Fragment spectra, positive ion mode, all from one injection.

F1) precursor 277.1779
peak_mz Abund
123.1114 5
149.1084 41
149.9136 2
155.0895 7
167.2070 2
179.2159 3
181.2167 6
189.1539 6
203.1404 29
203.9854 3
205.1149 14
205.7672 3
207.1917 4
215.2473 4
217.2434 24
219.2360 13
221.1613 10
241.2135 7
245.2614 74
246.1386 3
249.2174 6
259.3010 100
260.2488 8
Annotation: Best ion formula, uncertain: C15H26NaO3+. Another ion of the same compound would help confirm this. Some main peaks are unassigned, so the spectrum may be mixed. Retention time: 7.5 min.

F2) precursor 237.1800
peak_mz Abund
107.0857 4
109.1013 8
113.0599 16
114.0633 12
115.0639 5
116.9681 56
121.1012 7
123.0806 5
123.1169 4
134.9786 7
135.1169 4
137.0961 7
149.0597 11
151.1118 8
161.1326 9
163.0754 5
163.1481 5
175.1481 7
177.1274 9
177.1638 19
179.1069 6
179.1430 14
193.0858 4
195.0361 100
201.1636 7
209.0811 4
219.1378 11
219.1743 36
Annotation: No confident formula. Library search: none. Retention time: 7.4 min.

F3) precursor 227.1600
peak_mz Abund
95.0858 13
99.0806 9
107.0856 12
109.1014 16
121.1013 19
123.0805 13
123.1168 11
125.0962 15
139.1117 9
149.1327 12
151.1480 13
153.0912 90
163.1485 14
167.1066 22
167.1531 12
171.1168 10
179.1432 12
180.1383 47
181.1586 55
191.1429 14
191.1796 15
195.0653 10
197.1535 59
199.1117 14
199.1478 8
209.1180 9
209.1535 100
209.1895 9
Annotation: By mass alone: 163.1485 C12H19+. No confident formula. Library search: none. Retention time: 7.4 min.

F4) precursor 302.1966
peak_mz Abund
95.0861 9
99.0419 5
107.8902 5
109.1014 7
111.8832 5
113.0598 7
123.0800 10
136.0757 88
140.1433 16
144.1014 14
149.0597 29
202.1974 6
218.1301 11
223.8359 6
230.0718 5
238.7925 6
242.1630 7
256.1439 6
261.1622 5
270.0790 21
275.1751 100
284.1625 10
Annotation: Precursor loses C6H10O5 to 140.1433. By mass alone: 140.1433 C9H18N+, 109.1014 C8H13+, 95.0861 C7H11+. No confident formula. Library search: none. Retention time: 7.3 min.

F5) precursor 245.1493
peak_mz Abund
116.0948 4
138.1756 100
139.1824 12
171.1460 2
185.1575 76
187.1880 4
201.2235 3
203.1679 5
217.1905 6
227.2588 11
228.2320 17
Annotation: Best ion formula, uncertain: C11H21N2O4+. A better scan would help confirm this. Some main peaks are unassigned, so the spectrum may be mixed. Retention time: 7.2 min.

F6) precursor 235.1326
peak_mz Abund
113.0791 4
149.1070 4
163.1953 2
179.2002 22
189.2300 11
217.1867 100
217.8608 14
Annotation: The ion is C14H19O3+. A better scan would help confirm this. Some main peaks are unassigned, so the spectrum may be mixed. Retention time: 8.5 min.

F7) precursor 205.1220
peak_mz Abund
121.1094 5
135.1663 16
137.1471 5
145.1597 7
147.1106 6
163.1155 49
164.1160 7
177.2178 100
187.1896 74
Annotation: Best ion formula, uncertain: C13H17O2+. A better scan would help confirm this. Some main peaks are unassigned, so the spectrum may be mixed. Retention time: 8.3 min.

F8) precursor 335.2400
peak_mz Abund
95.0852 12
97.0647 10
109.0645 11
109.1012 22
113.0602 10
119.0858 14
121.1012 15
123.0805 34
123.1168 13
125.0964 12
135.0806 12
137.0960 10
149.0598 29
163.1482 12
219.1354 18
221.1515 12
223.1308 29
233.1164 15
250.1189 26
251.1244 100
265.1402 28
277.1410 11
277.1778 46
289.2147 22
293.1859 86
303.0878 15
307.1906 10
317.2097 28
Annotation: By mass alone: 163.1482 C12H19+, 123.1168 C9H15+, 121.1012 C9H13+, 119.0858 C9H11+, 113.0602 C6H9O2+, 109.1012 C8H13+, 95.0852 C7H11+. No confident formula. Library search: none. Retention time: 7.2 min.

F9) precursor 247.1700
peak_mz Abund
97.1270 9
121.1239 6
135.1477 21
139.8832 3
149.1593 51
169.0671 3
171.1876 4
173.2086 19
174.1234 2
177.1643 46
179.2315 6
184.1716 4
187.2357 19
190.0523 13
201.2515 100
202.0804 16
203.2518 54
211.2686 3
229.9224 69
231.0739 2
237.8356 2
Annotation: The ion is C16H23O2+. A better scan would help confirm this. Retention time: 8.3 min.

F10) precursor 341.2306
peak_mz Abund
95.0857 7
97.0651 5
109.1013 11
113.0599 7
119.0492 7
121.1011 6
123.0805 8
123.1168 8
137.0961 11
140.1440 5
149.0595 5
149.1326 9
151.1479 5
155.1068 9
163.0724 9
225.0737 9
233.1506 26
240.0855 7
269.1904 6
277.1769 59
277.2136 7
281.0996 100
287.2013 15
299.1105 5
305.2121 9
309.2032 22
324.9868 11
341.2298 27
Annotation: Precursor loses 3 H2O to 287.2013. By mass alone: 151.1479 C11H19+, 149.1326 C11H17+, 140.1440 C9H18N+, 123.1168 C9H15+, 121.1011 C9H13+, 109.1013 C8H13+, 95.0857 C7H11+. No confident formula. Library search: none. Retention time: 7.4 min.

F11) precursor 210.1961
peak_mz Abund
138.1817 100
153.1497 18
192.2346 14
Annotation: Best ion formula, uncertain: C12H24N3+. A better scan would help confirm this. Some main peaks are unassigned, so the spectrum may be mixed. Retention time: 8.8 min.

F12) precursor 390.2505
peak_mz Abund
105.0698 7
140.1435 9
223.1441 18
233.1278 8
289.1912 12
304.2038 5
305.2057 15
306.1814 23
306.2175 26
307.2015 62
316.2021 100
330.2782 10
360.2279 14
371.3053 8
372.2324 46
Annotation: By mass alone: 140.1435 C9H18N+, 105.0698 C8H9+. No confident formula. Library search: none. Retention time: 7.5 min.

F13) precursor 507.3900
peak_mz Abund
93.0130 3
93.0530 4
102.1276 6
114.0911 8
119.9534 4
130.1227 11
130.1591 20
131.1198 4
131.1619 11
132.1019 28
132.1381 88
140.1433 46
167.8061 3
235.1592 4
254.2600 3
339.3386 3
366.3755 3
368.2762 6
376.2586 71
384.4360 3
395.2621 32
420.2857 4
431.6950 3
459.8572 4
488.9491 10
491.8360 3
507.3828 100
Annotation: By mass alone: 140.1433 C9H18N+, 132.1381 C7H18NO+, 130.1591 C8H20N+, 102.1276 C6H16N+. No confident formula. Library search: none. Retention time: 8.5 min.

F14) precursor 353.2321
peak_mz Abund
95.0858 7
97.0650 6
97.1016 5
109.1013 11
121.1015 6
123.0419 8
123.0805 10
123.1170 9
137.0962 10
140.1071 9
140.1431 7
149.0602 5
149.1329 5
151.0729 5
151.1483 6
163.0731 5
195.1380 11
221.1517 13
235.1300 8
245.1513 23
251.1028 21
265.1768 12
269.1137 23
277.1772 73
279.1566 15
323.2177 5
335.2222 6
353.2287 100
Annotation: By mass alone: 151.1483 C11H19+, 149.1329 C11H17+, 140.1431 C9H18N+, 123.1170 C9H15+, 121.1015 C9H13+, 109.1013 C8H13+, 97.1016 C7H13+, 95.0858 C7H11+. No confident formula. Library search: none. Retention time: 7.5 min.

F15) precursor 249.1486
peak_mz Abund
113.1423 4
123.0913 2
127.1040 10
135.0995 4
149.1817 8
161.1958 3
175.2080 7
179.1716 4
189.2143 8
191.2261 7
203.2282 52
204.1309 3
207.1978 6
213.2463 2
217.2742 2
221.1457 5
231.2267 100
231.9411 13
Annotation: The ion is C15H21O3+. A better scan would help confirm this. Some main peaks are unassigned, so the spectrum may be mixed. Retention time: 7.2 min.

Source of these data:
Organism or sample type: Homo sapiens
MS platform: LTQ Orbitrap Velos
Preparation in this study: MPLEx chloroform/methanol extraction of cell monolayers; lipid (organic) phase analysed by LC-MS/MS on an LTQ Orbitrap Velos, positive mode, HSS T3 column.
Treatment: mock infection
Method: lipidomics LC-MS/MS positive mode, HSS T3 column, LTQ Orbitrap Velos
Material: primary human airway epithelial cells
Time: 12 h
Title: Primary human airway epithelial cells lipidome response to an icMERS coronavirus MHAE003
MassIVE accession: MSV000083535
